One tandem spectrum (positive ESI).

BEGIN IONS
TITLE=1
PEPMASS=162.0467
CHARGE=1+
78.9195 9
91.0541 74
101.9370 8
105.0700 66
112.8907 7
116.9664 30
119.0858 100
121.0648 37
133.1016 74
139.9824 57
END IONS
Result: No formula scored well. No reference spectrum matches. tR 3.5 min.

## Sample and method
Mass spectrometer: Q Exactive
Study design: Mice received a single intraperitoneal dose of ampicillin, vancomycin or PBS control, and gut and other organ samples were collected 1 or 6 days later. The study examines how antibiotics alter the metabolome across body sites. These plates cover gut samples.
Sample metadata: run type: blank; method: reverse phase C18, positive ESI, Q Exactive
Project: ABX 3D Mouse Plates 1-16
Accession: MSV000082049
